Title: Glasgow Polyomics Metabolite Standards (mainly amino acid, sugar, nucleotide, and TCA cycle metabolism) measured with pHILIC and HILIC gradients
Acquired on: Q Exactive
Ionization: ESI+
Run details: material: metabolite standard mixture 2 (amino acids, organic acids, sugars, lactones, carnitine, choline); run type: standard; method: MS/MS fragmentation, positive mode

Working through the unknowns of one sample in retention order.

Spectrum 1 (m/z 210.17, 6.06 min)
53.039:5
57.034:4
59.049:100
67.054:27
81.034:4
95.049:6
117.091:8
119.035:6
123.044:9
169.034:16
Formula: undetermined. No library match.

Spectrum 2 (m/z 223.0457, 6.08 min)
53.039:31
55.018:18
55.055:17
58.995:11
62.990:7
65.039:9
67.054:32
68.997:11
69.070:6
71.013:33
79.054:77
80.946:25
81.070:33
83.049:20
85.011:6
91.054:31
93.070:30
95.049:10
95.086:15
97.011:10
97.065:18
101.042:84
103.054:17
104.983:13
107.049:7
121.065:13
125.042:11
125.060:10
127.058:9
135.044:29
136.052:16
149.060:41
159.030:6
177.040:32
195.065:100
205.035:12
Low-mass fragments fit 71.013 C3H3O2+, 55.018 C3H3O+. Formula: undetermined. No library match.

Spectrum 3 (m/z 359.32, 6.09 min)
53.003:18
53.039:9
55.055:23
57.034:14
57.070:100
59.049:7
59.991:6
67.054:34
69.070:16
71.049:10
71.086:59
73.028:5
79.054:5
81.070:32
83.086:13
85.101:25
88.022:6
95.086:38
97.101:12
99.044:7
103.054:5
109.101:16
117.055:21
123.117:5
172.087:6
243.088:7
Low-mass fragments fit 117.055 C5H9O3+, 109.101 C8H13+, 99.044 C5H7O2+, 97.101 C7H13+, 95.086 C7H11+, 85.101 C6H13+, 83.086 C6H11+, 81.070 C6H9+, 79.054 C6H7+, 73.028 C3H5O2+, 71.086 C5H11+, 71.049 C4H7O+, 69.070 C5H9+, 67.054 C5H7+, 59.049 C3H7O+, 57.070 C4H9+, 57.034 C3H5O+, 55.055 C4H7+, 53.039 C4H5+. Formula: undetermined. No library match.
